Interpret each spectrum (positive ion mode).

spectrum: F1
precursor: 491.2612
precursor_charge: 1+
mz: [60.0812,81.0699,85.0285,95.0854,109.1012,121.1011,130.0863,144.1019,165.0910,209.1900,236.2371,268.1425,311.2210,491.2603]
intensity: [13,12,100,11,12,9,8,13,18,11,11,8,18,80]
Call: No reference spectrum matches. Formula: undetermined. Fragments with one fitting formula: 130.0863 C6H12NO2+, 121.1011 C9H13+, 109.1012 C8H13+, 95.0854 C7H11+, 85.0285 C4H5O2+, 81.0699 C6H9+, 60.0812 C3H10N+. Observed at 5.2 min.

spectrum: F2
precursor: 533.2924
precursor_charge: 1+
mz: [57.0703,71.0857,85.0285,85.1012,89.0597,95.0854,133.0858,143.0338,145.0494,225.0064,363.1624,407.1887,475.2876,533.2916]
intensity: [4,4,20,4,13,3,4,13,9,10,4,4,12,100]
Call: C24H46NaO11+; most likely C24H46O11 as [M+Na]+. No structure assigned. (p = 0.87). Observed at 5.3 min.
Ranked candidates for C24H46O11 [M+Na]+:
0.26 CCCCCCCC(=O)OCCOCCOCCOCCOCCOCCOCCOCC(=O)O
0.14 CCCCC(CC)C(=O)OCCOCCOCCOCCOCCOCCOCCOCC(=O)O
0.60 other

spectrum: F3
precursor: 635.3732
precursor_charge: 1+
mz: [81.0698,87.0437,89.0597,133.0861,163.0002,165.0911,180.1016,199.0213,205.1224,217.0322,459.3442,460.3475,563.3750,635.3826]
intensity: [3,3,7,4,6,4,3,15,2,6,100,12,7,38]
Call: C33H56NaO10+; most likely C33H56O10 as [M+Na]+. No structure assigned. Class: Steroids and steroid derivatives. (p = 0.85). Observed at 5.2 min.

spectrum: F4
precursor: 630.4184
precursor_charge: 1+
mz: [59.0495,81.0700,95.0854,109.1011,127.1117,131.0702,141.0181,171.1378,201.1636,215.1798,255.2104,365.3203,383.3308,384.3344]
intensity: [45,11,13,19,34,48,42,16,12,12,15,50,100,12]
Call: Best ion formula, uncertain: C33H60NO10+. Another ion of the same compound would help confirm this. (p = 0.71). Observed at 5.2 min.

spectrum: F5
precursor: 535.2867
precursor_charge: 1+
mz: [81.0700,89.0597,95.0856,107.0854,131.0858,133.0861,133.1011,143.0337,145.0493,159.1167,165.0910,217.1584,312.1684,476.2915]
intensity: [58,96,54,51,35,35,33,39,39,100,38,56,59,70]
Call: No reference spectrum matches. Ranked ion formulas (unconfirmed): C25H47N2O6S2+ (score 0.08, explains 100%). Fragments with one fitting formula: 159.1167 C12H15+, 131.0858 C10H11+, 107.0854 C8H11+, 95.0856 C7H11+, 89.0597 C4H9O2+, 81.0700 C6H9+. Observed at 5.2 min.

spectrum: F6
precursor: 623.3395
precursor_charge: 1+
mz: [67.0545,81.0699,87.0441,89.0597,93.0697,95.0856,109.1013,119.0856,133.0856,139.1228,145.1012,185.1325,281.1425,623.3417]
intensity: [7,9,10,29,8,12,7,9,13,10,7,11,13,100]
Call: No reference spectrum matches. Formula: undetermined. Fragments with one fitting formula: 139.1228 C8H15N2+, 119.0856 C9H11+, 95.0856 C7H11+, 93.0697 C7H9+, 89.0597 C4H9O2+, 87.0441 C4H7O2+, 81.0699 C6H9+, 67.0545 C5H7+. Observed at 5.3 min.

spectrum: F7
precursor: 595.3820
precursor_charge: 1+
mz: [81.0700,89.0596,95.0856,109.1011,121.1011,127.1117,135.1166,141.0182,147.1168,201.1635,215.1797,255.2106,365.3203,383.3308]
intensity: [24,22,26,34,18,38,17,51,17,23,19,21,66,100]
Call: Best ion formula, uncertain: C33H55O9+. Another ion of the same compound would help confirm this. (p = 0.70). Observed at 5.2 min.

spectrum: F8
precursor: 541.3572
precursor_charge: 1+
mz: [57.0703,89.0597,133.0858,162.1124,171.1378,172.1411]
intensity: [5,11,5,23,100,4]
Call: [M+H]+ of C26H52O11; best candidate, uncertain: CCCCCCCC(=O)OCCOCCOCCOCCOCCOCCOCCOCCOCCO. Class: Fatty Acyls. (p = 0.61). Observed at 5.2 min.
Ranked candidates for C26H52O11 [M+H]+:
0.61 CCCCCCCC(=O)OCCOCCOCCOCCOCCOCCOCCOCCOCCO
0.39 other

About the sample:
Sample origin: Homo sapiens
Acquired on: Q Exactive
Study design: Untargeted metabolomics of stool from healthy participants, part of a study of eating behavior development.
Material: stool
Extract: ethanol-water (9:1)
Clinical group: healthy
Method: C18 RP-UHPLC, Q Exactive, positive mode
Title: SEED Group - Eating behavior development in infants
